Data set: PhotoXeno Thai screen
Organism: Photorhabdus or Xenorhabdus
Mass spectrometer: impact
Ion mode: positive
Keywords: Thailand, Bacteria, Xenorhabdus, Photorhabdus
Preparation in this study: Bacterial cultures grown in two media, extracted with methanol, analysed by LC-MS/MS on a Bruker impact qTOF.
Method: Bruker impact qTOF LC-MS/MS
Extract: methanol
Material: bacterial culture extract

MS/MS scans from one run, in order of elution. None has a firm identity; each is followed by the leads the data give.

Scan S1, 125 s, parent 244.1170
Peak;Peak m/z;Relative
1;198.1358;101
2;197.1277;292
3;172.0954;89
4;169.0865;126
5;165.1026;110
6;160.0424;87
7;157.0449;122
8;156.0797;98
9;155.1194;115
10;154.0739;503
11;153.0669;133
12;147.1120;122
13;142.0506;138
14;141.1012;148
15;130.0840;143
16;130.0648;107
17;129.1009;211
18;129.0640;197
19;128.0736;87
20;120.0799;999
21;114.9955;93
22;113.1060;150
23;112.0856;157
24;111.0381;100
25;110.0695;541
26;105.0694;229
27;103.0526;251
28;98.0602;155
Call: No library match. No formula scored well. Mass differences fit C2H5NO2 to 169.0865, C6H10O4 to 98.0602. Fragments with one fitting formula: 130.0648 C9H8N+, 113.1060 C6H13N2+.

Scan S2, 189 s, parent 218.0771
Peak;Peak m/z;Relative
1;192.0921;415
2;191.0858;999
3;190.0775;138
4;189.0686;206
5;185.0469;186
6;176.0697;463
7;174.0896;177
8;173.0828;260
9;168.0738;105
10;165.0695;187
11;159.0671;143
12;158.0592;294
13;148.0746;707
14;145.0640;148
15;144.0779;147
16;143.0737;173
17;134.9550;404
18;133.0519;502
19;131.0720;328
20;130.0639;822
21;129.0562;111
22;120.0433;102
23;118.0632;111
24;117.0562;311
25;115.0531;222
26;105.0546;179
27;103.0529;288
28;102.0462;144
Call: C12H12NO3+; most likely C12H11NO3 as [M+H]+. No structure assigned.

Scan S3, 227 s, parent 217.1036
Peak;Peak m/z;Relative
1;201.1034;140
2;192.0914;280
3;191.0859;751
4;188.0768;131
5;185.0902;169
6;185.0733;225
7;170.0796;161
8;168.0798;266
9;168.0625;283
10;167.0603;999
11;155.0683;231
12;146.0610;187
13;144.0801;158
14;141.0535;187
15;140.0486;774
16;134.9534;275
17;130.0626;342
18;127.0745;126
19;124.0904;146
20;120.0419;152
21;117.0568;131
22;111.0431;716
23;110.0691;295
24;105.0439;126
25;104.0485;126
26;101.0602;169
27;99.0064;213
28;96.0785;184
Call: Best ion formula, uncertain: C9H14N4NaO+. A better scan would help confirm this. Much of the strong signal is not assigned to this ion.

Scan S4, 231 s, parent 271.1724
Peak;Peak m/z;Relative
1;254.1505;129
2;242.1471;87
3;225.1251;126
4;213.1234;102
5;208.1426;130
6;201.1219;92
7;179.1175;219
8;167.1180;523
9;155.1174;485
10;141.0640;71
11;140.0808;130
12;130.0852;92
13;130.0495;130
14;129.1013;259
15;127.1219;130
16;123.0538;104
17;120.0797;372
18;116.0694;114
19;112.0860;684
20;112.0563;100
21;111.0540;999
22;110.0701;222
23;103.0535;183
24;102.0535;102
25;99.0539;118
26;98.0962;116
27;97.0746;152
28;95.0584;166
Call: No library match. No formula scored well. Fragments with one fitting formula: 127.1219 C7H15N2+, 116.0694 C5H10NO2+, 98.0962 C6H12N+.

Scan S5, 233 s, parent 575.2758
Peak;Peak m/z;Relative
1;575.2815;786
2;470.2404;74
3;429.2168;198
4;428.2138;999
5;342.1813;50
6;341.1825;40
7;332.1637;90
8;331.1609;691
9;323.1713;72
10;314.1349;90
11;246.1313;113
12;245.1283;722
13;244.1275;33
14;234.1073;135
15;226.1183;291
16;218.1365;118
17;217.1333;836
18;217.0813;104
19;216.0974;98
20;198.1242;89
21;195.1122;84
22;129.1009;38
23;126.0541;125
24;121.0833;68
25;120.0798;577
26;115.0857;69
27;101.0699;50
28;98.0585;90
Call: Fragment formulas: 234.1073 C8H16N3O5+, 226.1183 C10H16N3O3+, 217.1333 C13H17N2O+, 126.0541 C6H8NO2+. Likely NC(=O)CCC(NC(=O)C1CCCN1C(=O)C1CCCN1C(=O)C(N)Cc1ccccc1)C(=O)NC(CO)C(=O)O or a close isomer (C27H38N6O8, [M+H]+).
Chance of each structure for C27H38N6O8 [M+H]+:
NC(=O)CCC(NC(=O)C1CCCN1C(=O)C1CCCN1C(=O)C(N)Cc1ccccc1)C(=O)NC(CO)C(=O)O (0.76)
something else (0.24)

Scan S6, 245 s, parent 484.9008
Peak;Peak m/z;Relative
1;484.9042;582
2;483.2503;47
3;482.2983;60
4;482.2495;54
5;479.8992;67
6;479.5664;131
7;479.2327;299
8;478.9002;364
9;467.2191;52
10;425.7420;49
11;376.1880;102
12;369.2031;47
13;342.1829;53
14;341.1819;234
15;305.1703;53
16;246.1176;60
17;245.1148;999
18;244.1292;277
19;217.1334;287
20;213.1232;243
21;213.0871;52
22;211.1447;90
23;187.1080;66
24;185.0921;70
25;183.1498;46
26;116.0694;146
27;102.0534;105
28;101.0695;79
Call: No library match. No formula scored well. Fragments with one fitting formula: 116.0694 C5H10NO2+, 102.0534 C4H8NO2+, 101.0695 C4H9N2O+.

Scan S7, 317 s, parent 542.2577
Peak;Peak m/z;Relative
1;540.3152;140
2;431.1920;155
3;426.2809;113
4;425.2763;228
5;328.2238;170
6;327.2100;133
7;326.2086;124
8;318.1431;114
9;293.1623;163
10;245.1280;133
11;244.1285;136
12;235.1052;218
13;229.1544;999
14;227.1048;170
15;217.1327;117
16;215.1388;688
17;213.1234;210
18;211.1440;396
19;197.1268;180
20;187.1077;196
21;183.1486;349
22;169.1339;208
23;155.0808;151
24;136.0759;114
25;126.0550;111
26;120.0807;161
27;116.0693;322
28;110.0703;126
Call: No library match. No formula scored well. Fragments with one fitting formula: 116.0693 C5H10NO2+.

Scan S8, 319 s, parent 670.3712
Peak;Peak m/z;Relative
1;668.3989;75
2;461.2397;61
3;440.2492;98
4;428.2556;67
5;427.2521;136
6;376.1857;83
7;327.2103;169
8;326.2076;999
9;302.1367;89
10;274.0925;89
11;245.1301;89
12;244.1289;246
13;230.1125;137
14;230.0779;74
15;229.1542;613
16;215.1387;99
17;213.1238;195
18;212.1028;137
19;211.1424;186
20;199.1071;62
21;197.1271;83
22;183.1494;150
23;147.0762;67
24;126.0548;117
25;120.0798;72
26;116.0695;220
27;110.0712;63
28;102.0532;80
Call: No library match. No formula scored well. Fragments with one fitting formula: 116.0695 C5H10NO2+, 102.0532 C4H8NO2+.

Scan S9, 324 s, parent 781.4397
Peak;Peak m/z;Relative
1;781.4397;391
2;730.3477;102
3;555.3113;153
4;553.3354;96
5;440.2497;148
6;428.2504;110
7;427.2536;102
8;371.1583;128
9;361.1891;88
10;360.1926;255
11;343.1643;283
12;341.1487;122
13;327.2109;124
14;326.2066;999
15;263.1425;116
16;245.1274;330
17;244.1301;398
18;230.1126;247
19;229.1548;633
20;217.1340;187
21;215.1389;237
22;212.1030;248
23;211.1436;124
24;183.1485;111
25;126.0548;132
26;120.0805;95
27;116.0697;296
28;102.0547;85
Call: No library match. No formula scored well. Fragments with one fitting formula: 116.0697 C5H10NO2+, 102.0547 C4H8NO2+.

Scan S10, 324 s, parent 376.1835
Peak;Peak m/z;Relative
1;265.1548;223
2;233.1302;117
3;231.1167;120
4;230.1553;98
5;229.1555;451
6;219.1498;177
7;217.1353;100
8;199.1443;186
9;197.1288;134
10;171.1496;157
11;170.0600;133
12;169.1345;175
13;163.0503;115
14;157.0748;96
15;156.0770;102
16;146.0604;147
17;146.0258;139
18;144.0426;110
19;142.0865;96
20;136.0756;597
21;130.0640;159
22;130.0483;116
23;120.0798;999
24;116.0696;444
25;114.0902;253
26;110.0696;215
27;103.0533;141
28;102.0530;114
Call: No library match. Ranked ion formulas (unconfirmed): C19H26N3O5+, score 0.25. Fragments with one fitting formula: 169.1345 C9H17N2O+, 116.0696 C5H10NO2+, 102.0530 C4H8NO2+.

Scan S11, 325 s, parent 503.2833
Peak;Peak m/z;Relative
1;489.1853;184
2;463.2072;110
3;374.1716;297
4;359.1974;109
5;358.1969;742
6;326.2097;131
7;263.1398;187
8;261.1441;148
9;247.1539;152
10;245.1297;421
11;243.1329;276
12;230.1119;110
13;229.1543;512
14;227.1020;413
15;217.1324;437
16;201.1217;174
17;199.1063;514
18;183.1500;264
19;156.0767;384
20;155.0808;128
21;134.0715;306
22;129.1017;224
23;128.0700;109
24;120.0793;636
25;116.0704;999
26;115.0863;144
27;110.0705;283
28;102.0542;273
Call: Best ion formula, uncertain: C24H40N4NaO6+. Another ion of the same compound would help confirm this.

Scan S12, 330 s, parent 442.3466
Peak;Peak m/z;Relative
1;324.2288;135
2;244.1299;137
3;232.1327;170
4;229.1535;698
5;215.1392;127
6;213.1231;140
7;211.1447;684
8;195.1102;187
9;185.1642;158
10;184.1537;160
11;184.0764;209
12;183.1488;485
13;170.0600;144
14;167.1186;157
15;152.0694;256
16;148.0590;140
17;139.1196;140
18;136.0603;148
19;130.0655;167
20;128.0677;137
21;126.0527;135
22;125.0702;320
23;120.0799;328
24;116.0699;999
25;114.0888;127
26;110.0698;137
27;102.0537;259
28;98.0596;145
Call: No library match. No formula scored well. Fragments with one fitting formula: 167.1186 C9H15N2O+, 116.0699 C5H10NO2+, 102.0537 C4H8NO2+.

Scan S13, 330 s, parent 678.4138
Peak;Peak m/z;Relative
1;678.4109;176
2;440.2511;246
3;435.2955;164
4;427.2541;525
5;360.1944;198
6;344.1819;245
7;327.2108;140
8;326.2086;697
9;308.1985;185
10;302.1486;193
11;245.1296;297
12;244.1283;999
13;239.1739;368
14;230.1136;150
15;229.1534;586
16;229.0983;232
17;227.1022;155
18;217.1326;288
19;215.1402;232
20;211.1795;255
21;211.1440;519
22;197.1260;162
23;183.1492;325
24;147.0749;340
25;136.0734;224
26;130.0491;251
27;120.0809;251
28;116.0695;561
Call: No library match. No formula scored well. Fragments with one fitting formula: 116.0695 C5H10NO2+.

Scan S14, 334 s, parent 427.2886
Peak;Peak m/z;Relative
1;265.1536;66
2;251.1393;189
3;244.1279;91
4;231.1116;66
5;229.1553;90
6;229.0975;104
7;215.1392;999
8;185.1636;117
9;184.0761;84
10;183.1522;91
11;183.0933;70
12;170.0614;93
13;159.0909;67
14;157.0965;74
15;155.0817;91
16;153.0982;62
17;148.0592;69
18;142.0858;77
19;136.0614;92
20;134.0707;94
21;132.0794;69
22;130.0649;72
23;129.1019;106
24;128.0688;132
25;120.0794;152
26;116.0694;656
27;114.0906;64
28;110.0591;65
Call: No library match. No formula scored well. Fragments with one fitting formula: 116.0694 C5H10NO2+.

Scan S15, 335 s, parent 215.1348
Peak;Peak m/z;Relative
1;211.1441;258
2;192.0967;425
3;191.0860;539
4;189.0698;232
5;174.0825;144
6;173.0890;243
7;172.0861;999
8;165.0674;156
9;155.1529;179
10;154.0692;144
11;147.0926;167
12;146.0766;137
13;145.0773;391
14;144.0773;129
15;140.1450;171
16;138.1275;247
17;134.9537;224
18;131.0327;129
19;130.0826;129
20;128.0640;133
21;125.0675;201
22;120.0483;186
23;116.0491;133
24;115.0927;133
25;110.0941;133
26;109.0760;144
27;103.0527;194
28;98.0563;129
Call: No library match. No formula scored well. Fragments with one fitting formula: 138.1275 C9H16N+, 109.0760 C6H9N2+.

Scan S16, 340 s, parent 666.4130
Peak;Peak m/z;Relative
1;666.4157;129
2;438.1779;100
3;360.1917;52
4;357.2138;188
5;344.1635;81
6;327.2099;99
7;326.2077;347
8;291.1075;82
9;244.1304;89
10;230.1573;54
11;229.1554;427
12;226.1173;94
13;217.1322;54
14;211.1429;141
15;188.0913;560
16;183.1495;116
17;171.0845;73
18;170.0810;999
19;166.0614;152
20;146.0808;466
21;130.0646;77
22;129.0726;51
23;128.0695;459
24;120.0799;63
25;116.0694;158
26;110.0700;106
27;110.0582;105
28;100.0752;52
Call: C32H56N7O8+; most likely C32H55N7O8 as [M+H]+. No structure assigned. A better scan would help confirm this.

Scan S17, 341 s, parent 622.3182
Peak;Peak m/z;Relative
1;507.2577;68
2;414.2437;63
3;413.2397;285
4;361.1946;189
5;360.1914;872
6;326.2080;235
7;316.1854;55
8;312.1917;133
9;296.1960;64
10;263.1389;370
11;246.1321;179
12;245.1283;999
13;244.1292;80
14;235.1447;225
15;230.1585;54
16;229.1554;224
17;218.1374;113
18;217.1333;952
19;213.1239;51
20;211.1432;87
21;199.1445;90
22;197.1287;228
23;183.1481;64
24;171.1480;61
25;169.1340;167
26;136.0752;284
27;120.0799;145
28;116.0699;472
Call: [M+H]+ of C33H43N5O7; a weak lead is CC(C)C(NC(=O)C(N)Cc1ccc(O)cc1)C(=O)N1CCCC1C(=O)NC(Cc1ccccc1)C(=O)N1CCCC1C(=O)O or something close to it.
Chance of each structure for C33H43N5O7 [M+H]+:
CC(C)C(NC(=O)C(N)Cc1ccc(O)cc1)C(=O)N1CCCC1C(=O)NC(Cc1ccccc1)C(=O)N1CCCC1C(=O)O (0.41)
CC(C)C(N)C(=O)NC(Cc1ccc(O)cc1)C(=O)N1CCCC1C(=O)NC(Cc1ccccc1)C(=O)N1CCCC1C(=O)O (in silico) (0.08)
something else (0.51)

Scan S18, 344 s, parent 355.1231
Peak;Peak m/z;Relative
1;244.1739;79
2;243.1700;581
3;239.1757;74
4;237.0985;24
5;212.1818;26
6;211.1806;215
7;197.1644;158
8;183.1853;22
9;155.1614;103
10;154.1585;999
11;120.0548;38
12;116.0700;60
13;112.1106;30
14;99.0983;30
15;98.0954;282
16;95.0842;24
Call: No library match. No formula scored well. Fragments with one fitting formula: 154.1585 C10H20N+, 116.0700 C5H10NO2+, 98.0954 C6H12N+.

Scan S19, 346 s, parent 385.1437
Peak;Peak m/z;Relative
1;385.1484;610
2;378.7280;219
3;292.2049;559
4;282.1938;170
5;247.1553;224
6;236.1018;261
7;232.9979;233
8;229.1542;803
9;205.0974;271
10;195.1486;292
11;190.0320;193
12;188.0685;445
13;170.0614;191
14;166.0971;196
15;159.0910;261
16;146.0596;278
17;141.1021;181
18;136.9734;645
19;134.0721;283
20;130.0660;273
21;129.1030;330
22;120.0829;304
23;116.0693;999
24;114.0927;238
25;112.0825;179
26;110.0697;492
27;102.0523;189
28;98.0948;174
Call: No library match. No formula scored well. Fragments with one fitting formula: 116.0693 C5H10NO2+, 98.0948 C6H12N+.
